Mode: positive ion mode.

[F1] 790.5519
{"mz": [89.060,133.086,227.201,228.204], "y": [22,12,100,4], "annotation": ["C4H9O2+","","C14H27O2+",""]}
Interpretation: Likely CCCCCCCCCCCC(=O)OCCOCCOCCOCCOCCOCCOCCOCCOCCOCCOCCOCCOCCO or a close isomer (C38H76O15, [M+NH4]+). Confidence 0.73. RT = 395 s.
Candidates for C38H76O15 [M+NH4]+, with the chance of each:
- CCCCCCCCCCCC(=O)OCCOCCOCCOCCOCCOCCOCCOCCOCCOCCOCCOCCOCCO 0.73
- something else 0.27

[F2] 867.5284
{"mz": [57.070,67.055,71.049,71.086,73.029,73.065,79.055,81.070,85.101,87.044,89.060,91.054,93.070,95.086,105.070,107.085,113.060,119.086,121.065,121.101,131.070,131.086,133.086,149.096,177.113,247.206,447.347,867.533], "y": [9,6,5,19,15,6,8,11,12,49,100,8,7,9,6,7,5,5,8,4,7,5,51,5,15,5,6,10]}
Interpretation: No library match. No confident formula. Low-mass fragments fit 131.070 C6H11O3+, 121.065 C8H9O+, 119.086 C9H11+, 107.085 C8H11+, 105.070 C8H9+, 95.086 C7H11+, 93.070 C7H9+, 91.054 C7H7+, 89.060 C4H9O2+, 87.044 C4H7O2+, 85.101 C6H13+, 81.070 C6H9+, 79.055 C6H7+, 73.065 C4H9O+, 73.029 C3H5O2+, 71.086 C5H11+, 67.055 C5H7+, 57.070 C4H9+. RT = 420 s

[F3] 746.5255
{"mz": [89.060,133.086,227.201,228.204], "y": [19,11,100,5], "annotation": ["C4H9O2+","","C14H27O2+",""]}
Interpretation: Likely CCCCCCCCCCCC(=O)OCCOCCOCCOCCOCCOCCOCCOCCOCCOCCOCCOCCO or a close isomer (C36H72O14, [M+NH4]+). Confidence 0.71. RT = 396 s.
Candidates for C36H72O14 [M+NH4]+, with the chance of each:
- CCCCCCCCCCCC(=O)OCCOCCOCCOCCOCCOCCOCCOCCOCCOCCOCCOCCO 0.71
- something else 0.29

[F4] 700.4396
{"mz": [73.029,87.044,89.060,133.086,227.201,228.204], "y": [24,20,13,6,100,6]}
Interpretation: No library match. Formula candidates: C33H67NO12P+ (score 0.29, explains 95%). Low-mass fragments fit 89.060 C4H9O2+, 87.044 C4H7O2+, 73.029 C3H5O2+. RT = 426 s

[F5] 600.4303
{"mz": [57.070,71.086,89.060,133.086,213.185,214.188], "y": [5,4,28,14,100,5], "annotation": ["C4H9+","C5H11+","C4H9O2+","","C13H25O2+",""]}
Interpretation: Likely formula C29H58O11 ([M+NH4]+, ion C29H62NO11+). Confidence 0.89. RT = 378 s.
Candidates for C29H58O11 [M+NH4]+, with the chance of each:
- CCCCCCCCCCC(=O)OCCOCCOCCOCCOCCOCCOCCOCCOCCO (in silico) 0.19
- something else 0.81

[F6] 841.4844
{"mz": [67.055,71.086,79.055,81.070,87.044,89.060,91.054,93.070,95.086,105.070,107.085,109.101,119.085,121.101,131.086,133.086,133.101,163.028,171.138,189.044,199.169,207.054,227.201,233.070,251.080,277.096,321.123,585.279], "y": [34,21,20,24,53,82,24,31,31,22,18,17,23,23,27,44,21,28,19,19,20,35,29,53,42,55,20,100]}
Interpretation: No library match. No confident formula. Low-mass fragments fit 171.138 C10H19O2+, 131.086 C10H11+, 121.101 C9H13+, 119.085 C9H11+, 109.101 C8H13+, 107.085 C8H11+, 105.070 C8H9+, 95.086 C7H11+, 93.070 C7H9+, 91.054 C7H7+, 89.060 C4H9O2+, 87.044 C4H7O2+, 81.070 C6H9+, 79.055 C6H7+, 71.086 C5H11+, 67.055 C5H7+. RT = 437 s

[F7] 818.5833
{"mz": [89.060,133.086,255.232,256.235], "y": [23,12,100,6], "annotation": ["C4H9O2+","","C16H31O2+",""]}
Interpretation: Likely CCCCCCCCCCCCCC(=O)OCCOCCOCCOCCOCCOCCOCCOCCOCCOCCOCCOCCOCCO or a close isomer (C40H80O15, [M+NH4]+). Confidence 0.78. RT = 436 s.
Candidates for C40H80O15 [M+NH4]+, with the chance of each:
- CCCCCCCCCCCCCC(=O)OCCOCCOCCOCCOCCOCCOCCOCCOCCOCCOCCOCCOCCO 0.78
- something else 0.22

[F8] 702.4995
{"mz": [89.060,133.086,227.201], "y": [18,10,100], "annotation": ["C4H9O2+","","C14H27O2+"]}
Interpretation: [M+NH4]+ of C34H68O13; a weak lead is CCCCCCCCCCCC(=O)OCCOCCOCCOCCOCCOCCOCCOCCOCCOCCOCCO or something close to it. Confidence 0.53. RT = 397 s.
Candidates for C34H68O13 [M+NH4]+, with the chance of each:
- CCCCCCCCCCCC(=O)OCCOCCOCCOCCOCCOCCOCCOCCOCCOCCOCCO 0.44
- something else 0.56

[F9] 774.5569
{"mz": [89.060,133.086,255.232], "y": [20,12,100], "annotation": ["C4H9O2+","","C16H31O2+"]}
Interpretation: Likely CCCCCCCCCCCCCC(=O)OCCOCCOCCOCCOCCOCCOCCOCCOCCOCCOCCOCCO or a close isomer (C38H76O14, [M+NH4]+). Confidence 0.71. RT = 436 s.
Candidates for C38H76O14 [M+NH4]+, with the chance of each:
- CCCCCCCCCCCCCC(=O)OCCOCCOCCOCCOCCOCCOCCOCCOCCOCCOCCOCCO 0.71
- something else 0.29

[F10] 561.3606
{"mz": [57.070,58.042,69.070,71.049,71.086,73.029,73.065,80.055,85.101,87.044,89.060,102.068,117.091,121.065,124.081,131.070,133.086,163.028,177.112,303.231,375.200,392.162,437.203,447.345,512.325,512.826,513.328,561.361], "y": [5,1,2,1,5,6,2,3,2,6,26,3,1,2,2,1,13,1,5,1,2,2,1,1,24,14,6,100], "annotation": ["C4H9+","","C5H9+","C4H7O+","C5H11+","C3H5O2+","C4H9O+","","C6H13+","C4H7O2+","C4H9O2+","","C6H13O2+","C8H9O+","","C6H11O3+","","","","C20H31O2+","C16H32NaO8+ (C11H22O2 lost)","","","","","","","C27H54NaO10+ (precursor)"]}
Interpretation: Likely formula C27H54O10 ([M+Na]+, ion C27H54NaO10+). Another ion of the same compound would help confirm this. Confidence 0.74. RT = 379 s

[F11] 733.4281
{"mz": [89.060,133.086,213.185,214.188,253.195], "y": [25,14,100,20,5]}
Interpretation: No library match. Formula candidates: C37H66O12P+ (score 0.20, explains 85%); C42H62NaO9+ (score 0.14, explains 85%). Low-mass fragments fit 89.060 C4H9O2+. RT = 376 s

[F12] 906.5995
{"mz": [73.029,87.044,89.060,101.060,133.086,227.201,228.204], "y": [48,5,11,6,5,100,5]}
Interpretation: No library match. No confident formula. Low-mass fragments fit 101.060 C5H9O2+, 89.060 C4H9O2+, 87.044 C4H7O2+, 73.029 C3H5O2+. RT = 419 s

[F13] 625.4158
{"mz": [57.070,67.055,69.070,71.086,73.029,81.070,85.101,87.044,89.060,95.086,109.101,133.086,177.112,183.138,199.133,227.201,228.204,255.232,256.235,307.263,308.266,325.273,326.277,545.403,546.406], "y": [7,6,5,9,21,10,4,10,43,9,7,22,6,6,5,100,6,42,4,18,7,28,11,48,7], "annotation": ["C4H9+","C5H7+","C5H9+","C5H11+","C3H5O2+","C6H9+","C6H13+","C4H7O2+","C4H9O2+","C7H11+","C8H13+","","","C11H19O2+","C11H19O3+","C14H27O2+","","C16H31O2+","","C20H35O2+","","C20H37O3+","","C30H57O8+ (CH4O4 lost)",""]}
Interpretation: Tentative composition C31H61O12+. Confidence 0.51. RT = 427 s.
Candidates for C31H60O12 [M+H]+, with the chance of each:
- CCCCCCCCCCCC(=O)OCCOCCOCCOCCOCCOCCOCCOCCOCCC(=O)O 0.32
- CCCCCCCCCCCC(=O)OCCOCCOCCOCCOCCOCCOCCOCCOCC(=O)OC 0.14
- something else 0.54

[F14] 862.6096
{"mz": [89.060,133.086,255.232,256.235], "y": [25,13,100,5], "annotation": ["C4H9O2+","","C16H31O2+",""]}
Interpretation: Likely CCCCCCCCCCCCCC(=O)OCCOCCOCCOCCOCCOCCOCCOCCOCCOCCOCCOCCOCCOCCO or a close isomer (C42H84O16, [M+NH4]+). Confidence 0.77. RT = 434 s.
Candidates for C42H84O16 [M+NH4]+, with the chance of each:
- CCCCCCCCCCCCCC(=O)OCCOCCOCCOCCOCCOCCOCCOCCOCCOCCOCCOCCOCCOCCO 0.77
- something else 0.23

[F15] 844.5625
{"mz": [89.060,133.086,199.169,200.173,215.128,259.154,323.258,324.261,325.272], "y": [14,7,100,4,43,5,7,7,5], "annotation": ["C4H9O2+","","C12H23O2+","","C11H19O4+","C13H23O5+","C20H35O3+","",""]}
Interpretation: Tentative composition C39H83NNaO16+. Another ion of the same compound would help confirm this. Confidence 0.54. RT = 408 s

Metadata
Instrument: Q Exactive
Study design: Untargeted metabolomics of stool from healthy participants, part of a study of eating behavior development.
Method: C18 RP-UHPLC, Q Exactive, positive mode
Run type: blank
Dataset: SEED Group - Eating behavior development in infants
Tags: Metabolomics
MassIVE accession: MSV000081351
